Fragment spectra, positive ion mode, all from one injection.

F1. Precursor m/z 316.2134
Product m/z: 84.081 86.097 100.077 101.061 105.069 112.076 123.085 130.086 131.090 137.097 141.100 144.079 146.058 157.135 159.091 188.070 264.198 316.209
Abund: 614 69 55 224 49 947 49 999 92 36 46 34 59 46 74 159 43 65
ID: Ion formula probably C16H30NO5+. tR 3.2 min.
Peak formulas, by exact mass: m/z 84.081 C5H10N+ | m/z 86.097 C5H12N+ | m/z 112.076 C6H10NO+ | m/z 130.086 C6H12NO2+ | m/z 316.209 C16H30NO5+ precursor

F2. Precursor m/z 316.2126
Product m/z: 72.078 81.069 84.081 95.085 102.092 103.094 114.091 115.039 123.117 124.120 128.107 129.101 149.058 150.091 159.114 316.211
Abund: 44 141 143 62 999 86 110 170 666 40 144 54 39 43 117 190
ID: Ion C16H30NO5+, likely [M+H]+ of C16H29NO5; structure open. Likely class: Fatty Acyls. tR 2.5 min.
Candidates for C16H29NO5 [M+H]+, with the chance of each: 0.11 COC(=O)CCC(=O)OCCN1C(C)(C)CC(O)CC1(C)C | 0.03 CC1(C)CC(OC(=O)CCCC(=O)O)CC(C)(C)N1CCO (in silico) | 0.03 COC(=O)CCC(=O)OC1CC(C)(C)N(CCO)C(C)(C)C1 (in silico) | 0.83 none of these
Peak formulas, by exact mass: m/z 81.069 C6H9+ | m/z 84.081 C5H10N+ | m/z 95.085 C7H11+ | m/z 102.092 C5H12NO+ | m/z 114.091 C6H12NO+ | m/z 115.039 C5H7O3+ | m/z 123.117 C9H15+ | m/z 128.107 C7H14NO+ | m/z 150.091 C9H12NO+ | m/z 316.211 C16H30NO5+ precursor

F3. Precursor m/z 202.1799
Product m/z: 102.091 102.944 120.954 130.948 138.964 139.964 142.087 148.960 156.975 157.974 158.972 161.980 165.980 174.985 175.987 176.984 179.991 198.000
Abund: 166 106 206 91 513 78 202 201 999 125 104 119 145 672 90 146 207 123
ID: The ion is C11H24NO2+. This scan alone may not settle the call. Much of the strong signal is not assigned to this ion. tR 0.3 min.

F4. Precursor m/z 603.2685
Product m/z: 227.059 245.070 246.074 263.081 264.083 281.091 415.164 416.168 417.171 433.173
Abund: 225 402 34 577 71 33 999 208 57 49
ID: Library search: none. Ranked ion formulas (unconfirmed): C32H40N2NaO8+ (98% of fragment height). tR 3.6 min.

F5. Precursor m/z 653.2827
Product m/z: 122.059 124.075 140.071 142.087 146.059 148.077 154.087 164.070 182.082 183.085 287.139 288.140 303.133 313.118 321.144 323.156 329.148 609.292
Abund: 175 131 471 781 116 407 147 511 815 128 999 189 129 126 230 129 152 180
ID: Ion formula probably C33H41N4O10+. tR 3.1 min.
Peak formulas, by exact mass: m/z 122.059 C5H6N4+• | m/z 124.075 C7H10NO+ | m/z 140.071 C7H10NO2+ | m/z 142.087 C7H12NO2+ | m/z 146.059 C7H6N4+• | m/z 154.087 C8H12NO2+ | m/z 164.070 C9H10NO2+ | m/z 182.082 C9H12NO3+ | m/z 287.139 C16H19N2O3+ | m/z 303.133 C16H19N2O4+ | m/z 313.118 C17H17N2O4+ | m/z 321.144 C16H21N2O5+ | m/z 329.148 C18H21N2O4+ | m/z 609.292 C32H41N4O8+ loss of CO2

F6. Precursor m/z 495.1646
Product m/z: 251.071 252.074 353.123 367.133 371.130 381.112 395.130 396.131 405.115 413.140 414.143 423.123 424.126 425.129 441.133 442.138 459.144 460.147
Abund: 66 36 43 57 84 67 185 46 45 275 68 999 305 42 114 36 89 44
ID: Ion formula probably C27H27O9+. tR 3.9 min.
Peak formulas, by exact mass: m/z 251.071 C16H11O3+ | m/z 353.123 C17H21O8+ | m/z 367.133 C25H19O3+ | m/z 381.112 C25H17O4+ | m/z 395.130 C26H19O4+ | m/z 405.115 C27H17O4+ loss of H10O5 | m/z 413.140 C26H21O5+ loss of CH6O4 | m/z 423.123 C27H19O5+ loss of H8O4 | m/z 441.133 C27H21O6+ loss of 3 H2O | m/z 459.144 C27H23O7+ loss of 2 H2O

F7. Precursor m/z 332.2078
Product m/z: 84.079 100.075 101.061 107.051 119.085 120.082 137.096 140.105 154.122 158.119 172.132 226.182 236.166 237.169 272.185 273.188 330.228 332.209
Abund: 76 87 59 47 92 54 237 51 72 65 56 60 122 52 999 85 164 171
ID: Ion formula probably C16H30NO6+. This scan alone may not settle the call. tR 3.1 min.
Peak formulas, by exact mass: m/z 100.075 C5H10NO+ | m/z 101.061 C5H9O2+ | m/z 119.085 C9H11+ | m/z 137.096 C9H13O+ | m/z 154.122 C9H16NO+ | m/z 226.182 C13H24NO2+ | m/z 236.166 C14H22NO2+ loss of C2H8O4 | m/z 272.185 C14H26NO4+ loss of C2H4O2 | m/z 332.209 C16H30NO6+ precursor

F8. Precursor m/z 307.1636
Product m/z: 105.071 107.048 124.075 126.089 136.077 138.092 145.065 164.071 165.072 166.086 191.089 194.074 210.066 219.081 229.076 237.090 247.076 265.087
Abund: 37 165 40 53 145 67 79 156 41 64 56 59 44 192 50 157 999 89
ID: Ion formula probably C16H23N2O4+. This scan alone may not settle the call. Much of the strong signal is not assigned to this ion. tR 3.5 min.

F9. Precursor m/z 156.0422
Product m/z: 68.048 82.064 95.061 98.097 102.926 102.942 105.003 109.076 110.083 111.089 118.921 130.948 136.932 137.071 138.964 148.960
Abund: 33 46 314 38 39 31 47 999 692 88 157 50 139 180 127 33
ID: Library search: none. No confident formula. tR 0.3 min.

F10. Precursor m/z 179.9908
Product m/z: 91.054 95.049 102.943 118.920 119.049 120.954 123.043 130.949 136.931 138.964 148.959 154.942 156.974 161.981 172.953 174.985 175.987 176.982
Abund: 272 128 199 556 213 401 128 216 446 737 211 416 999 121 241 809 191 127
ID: Reads as inorganic or metal-containing ion. tR 0.3 min.

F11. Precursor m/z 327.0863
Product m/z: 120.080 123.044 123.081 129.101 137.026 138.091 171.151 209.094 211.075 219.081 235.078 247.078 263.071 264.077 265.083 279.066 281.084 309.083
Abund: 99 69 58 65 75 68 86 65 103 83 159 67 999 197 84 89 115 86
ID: Ion C18H15O6+, likely [M+H]+ of C18H14O6; structure open. This scan alone may not settle the call. tR 2.9 min.
Candidates for C18H14O6 [M+H]+, with the chance of each: 0.19 Fluostatin B, CC1C(=O)c2cc(O)c3c(c2C(O)C1O)C(=O)c1cccc(O)c1-3 | 0.03 Cc1cc(C2CC(O)C(=O)O2)c2c(=O)c3c(O)cccc3oc2c1 | 0.78 none of these
Peak formulas, by exact mass: m/z 211.075 C14H11O2+ | m/z 219.081 C16H11O+ | m/z 263.071 C17H11O3+ loss of CH2O2 + H2O | m/z 279.066 C17H11O4+ loss of CH4O2

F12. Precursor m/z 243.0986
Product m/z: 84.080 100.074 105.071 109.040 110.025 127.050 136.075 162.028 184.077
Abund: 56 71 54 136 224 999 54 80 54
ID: Likely 5-Methyl-3-deoxyuridine, Cc1cn(C2OC(CO)CC2O)c(=O)[nH]c1=O or a close isomer (C10H14N2O5, [M+H]+). Likely class: Pyrimidine nucleosides. tR 0.6 min.
Candidates for C10H14N2O5 [M+H]+, with the chance of each: 0.30 Thymidine, Cc1cn(C2CC(O)C(CO)O2)c(=O)[nH]c1=O | 0.12 Cc1cn(C2CCOC(CO)O2)c(=O)[nH]c1=O | 0.06 5-Methyl-3-deoxyuridine, Cc1cn(C2OC(CO)CC2O)c(=O)[nH]c1=O | 0.04 Cc1cn(C2OCC(O)C2CO)c(=O)nc1O | 0.03 COC1CC(O)C(n2cc(C)c(=O)[nH]c2=O)O1 | 0.45 none of these
Peak formulas, by exact mass: m/z 84.080 C5H10N+ | m/z 109.040 C5H5N2O+ | m/z 110.025 C5H4NO2+ | m/z 127.050 C5H7N2O2+

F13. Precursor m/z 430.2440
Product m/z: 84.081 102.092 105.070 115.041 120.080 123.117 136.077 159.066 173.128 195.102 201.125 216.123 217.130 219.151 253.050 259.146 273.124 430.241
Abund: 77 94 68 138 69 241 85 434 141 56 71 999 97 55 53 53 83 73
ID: [M+H]+ of C21H35NO8, probably COC(=O)CCC(=O)OCCN1C(C)(C)CC(OC(=O)CCC(=O)OC)CC1(C)C. tR 3.5 min.
Candidates for C21H35NO8 [M+H]+, with the chance of each: 0.74 COC(=O)CCC(=O)OCCN1C(C)(C)CC(OC(=O)CCC(=O)OC)CC1(C)C | 0.26 none of these
Peak formulas, by exact mass: m/z 84.081 C5H10N+ tetrahydropyridinium (piperidine type) | m/z 102.092 C5H12NO+ | m/z 105.070 C8H9+ | m/z 115.041 C8H5N+• | m/z 120.080 C8H10N+ | m/z 123.117 C9H15+ | m/z 159.066 C7H11O4+ (piece *CCOC(=O)CCC(=O)OC) | m/z 216.123 C10H18NO4+ | m/z 430.241 C21H36NO8+ precursor

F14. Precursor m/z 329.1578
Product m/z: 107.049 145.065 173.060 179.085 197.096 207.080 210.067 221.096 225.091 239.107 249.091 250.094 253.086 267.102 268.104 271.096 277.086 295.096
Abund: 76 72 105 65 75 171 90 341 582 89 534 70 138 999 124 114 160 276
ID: Reads as metal adduct ion. tR 3.7 min.

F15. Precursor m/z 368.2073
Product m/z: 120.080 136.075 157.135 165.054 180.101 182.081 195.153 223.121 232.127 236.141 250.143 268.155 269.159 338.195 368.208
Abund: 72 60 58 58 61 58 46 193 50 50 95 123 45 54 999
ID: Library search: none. Ranked ion formulas (unconfirmed): C19H30NO6+ (62% of fragment height). Mass differences fit CH2O to 338.195. tR 2.6 min.

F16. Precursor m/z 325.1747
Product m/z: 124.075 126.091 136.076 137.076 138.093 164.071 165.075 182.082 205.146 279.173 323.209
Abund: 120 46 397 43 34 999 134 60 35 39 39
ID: Ion formula probably C16H25N2O5+. This scan alone may not settle the call. tR 3.2 min.
Peak formulas, by exact mass: m/z 124.075 C7H10NO+ | m/z 126.091 C7H12NO+ | m/z 136.076 C8H10NO+ | m/z 164.071 C9H10NO2+ | m/z 182.082 C9H12NO3+

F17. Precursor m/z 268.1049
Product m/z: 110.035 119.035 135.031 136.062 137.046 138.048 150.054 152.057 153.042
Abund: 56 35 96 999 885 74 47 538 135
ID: [M+H]+ of C10H13N5O4; best candidate, uncertain: Adenosine, Nc1ncnc2c1ncn2C1OC(CO)C(O)C1O. Likely class: Purine nucleosides. tR 0.4 min.
Candidates for C10H13N5O4 [M+H]+, with the chance of each: 0.65 Adenosine, Nc1ncnc2c1ncn2C1OC(CO)C(O)C1O | 0.03 2'-Deoxyguanosine, N=c1nc(O)c2ncn(C3CC(O)C(CO)O3)c2[nH]1 | 0.32 none of these
Peak formulas, by exact mass: m/z 110.035 C4H4N3O+ | m/z 135.031 C5H3N4O+ | m/z 136.062 C5H6N5+ | m/z 150.054 C8H8NO2+ | m/z 152.057 C5H6N5O+ | m/z 153.042 C7H7NO3+•

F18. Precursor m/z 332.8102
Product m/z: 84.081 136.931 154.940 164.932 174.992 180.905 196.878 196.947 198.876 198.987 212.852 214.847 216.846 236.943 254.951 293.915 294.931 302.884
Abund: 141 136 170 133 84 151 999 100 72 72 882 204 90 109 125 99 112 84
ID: Reads as inorganic or metal-containing ion. tR 0.2 min.

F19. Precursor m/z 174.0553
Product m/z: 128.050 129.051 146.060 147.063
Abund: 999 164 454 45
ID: [M+H]+ of C10H7NO2; best candidate, uncertain: 2-quinolinecarboxylic acid, O=C(O)c1ccc2ccccc2n1. tR 1.4 min.
Candidates for C10H7NO2 [M+H]+, with the chance of each: 0.64 2-quinolinecarboxylic acid, O=C(O)c1ccc2ccccc2n1 | 0.36 none of these
Peak formulas, by exact mass: m/z 128.050 C9H6N+ loss of CH2O2 | m/z 146.060 C9H8NO+ loss of CO

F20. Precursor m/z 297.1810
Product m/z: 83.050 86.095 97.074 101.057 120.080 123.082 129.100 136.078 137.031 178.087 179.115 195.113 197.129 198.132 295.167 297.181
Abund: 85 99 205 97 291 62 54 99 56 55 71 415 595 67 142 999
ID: The ion is C15H25N2O4+. This scan alone may not settle the call. tR 2.6 min.
Peak formulas, by exact mass: m/z 83.050 C5H7O+ | m/z 178.087 C10H12NO2+ | m/z 197.129 C10H17N2O2+ | m/z 297.181 C15H25N2O4+ precursor

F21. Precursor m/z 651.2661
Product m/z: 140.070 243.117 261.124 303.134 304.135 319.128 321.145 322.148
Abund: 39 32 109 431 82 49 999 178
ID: Ion formula probably C33H39N4O10+. tR 3.4 min.
Peak formulas, by exact mass: m/z 261.124 C14H17N2O3+ | m/z 303.134 C16H19N2O4+ | m/z 319.128 C16H19N2O5+ | m/z 321.145 C16H21N2O5+

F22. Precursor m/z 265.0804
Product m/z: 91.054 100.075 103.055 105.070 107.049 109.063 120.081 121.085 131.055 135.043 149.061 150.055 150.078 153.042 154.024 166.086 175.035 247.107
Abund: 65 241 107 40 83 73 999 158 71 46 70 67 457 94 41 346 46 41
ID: Tentatively 5-Methyl-3-deoxyuridine, Cc1cn(C2OC(CO)CC2O)c(=O)[nH]c1=O or a related isomer (C10H14N2O5, [M+Na]+). Likely class: Pyrimidine nucleosides. This ion alone may not settle the call. tR 0.6 min.
Peak formulas, by exact mass: m/z 91.054 C7H7+ | m/z 100.075 C5H10NO+ | m/z 103.055 C8H7+ | m/z 105.070 C8H9+ | m/z 107.049 C7H7O+ | m/z 109.063 C5H10NaO+ | m/z 120.081 C8H10N+ | m/z 135.043 C8H7O2+ | m/z 149.061 C9H9O2+ | m/z 150.055 C8H8NO2+ | m/z 150.078 C8H10N2O+• | m/z 166.086 C9H12NO2+ loss of CH2NNaO3 | m/z 175.035 C5H7N2O5+ loss of C5H7Na

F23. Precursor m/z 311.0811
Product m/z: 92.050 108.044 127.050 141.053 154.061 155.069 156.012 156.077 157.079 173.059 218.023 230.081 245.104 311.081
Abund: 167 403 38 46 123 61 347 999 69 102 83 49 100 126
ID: [M+H]+ of C12H14N4O4S, probably Sulfadimethoxine, COc1cc(NS(=O)(=O)c2ccc(N)cc2)nc(OC)n1. Likely class: Benzene and substituted derivatives. tR 3.9 min.
Candidates for C12H14N4O4S [M+H]+, with the chance of each: 0.79 Sulfadimethoxine, COc1cc(NS(=O)(=O)c2ccc(N)cc2)nc(OC)n1 | 0.09 sulphamoprine, COc1cc(OC)nc(NS(=O)(=O)c2ccc(N)cc2)n1 | 0.05 Sulfadoxine, COc1ncnc(NS(=O)(=O)c2ccc(N)cc2)c1OC | 0.07 none of these
Peak formulas, by exact mass: m/z 92.050 C6H6N+ (piece *c1ccc(N)cc1) | m/z 108.044 C6H6NO+ | m/z 154.061 C6H8N3O2+ (piece *Nc1cc(OC)nc(OC)n1) | m/z 156.012 C6H6NO2S+ (piece *S(=O)(=O)c1ccc(N)cc1) | m/z 156.077 C6H10N3O2+ (piece *Nc1cc(OC)nc(OC)n1) | m/z 218.023 C6H8N3O4S+ (piece *S(=O)(=O)Nc1cc(OC)nc(OC)n1) | m/z 245.104 C12H13N4O2+ loss of H2O2S | m/z 311.081 C12H15N4O4S+ precursor

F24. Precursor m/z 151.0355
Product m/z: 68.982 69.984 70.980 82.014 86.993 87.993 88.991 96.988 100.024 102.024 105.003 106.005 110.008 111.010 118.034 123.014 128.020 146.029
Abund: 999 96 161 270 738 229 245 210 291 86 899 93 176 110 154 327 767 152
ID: Reads as magnesium adduct ion (MgC5H7N2O2+). tR 0.2 min.

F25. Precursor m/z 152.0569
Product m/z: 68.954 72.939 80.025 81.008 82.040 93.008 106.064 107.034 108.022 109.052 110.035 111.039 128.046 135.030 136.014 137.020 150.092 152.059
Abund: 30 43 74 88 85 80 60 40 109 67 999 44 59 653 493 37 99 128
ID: The ion is C5H6N5O+. Likely class: Imidazopyrimidines. This scan alone may not settle the call. tR 0.4 min.
Peak formulas, by exact mass: m/z 80.025 C3H2N3+ loss of C2H4N2O | m/z 81.008 C3HN2O+ loss of C2H5N3 | m/z 82.040 C3H4N3+ loss of C2H2N2O | m/z 93.008 C4HN2O+ loss of CH5N3 | m/z 110.035 C4H4N3O+ loss of CH2N2 | m/z 135.030 C5H3N4O+ loss of NH3

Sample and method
Organism: Ceratotherium simum simum
Mass spectrometer: maXis
Preparation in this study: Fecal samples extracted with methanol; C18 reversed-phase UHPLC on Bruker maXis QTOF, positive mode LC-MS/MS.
Run details: material: feces; method: C18 UHPLC, Bruker maXis QTOF, positive mode; extract: methanol
Dataset: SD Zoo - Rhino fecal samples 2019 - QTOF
Tags: rhino, transition, fecal metabolome
Repository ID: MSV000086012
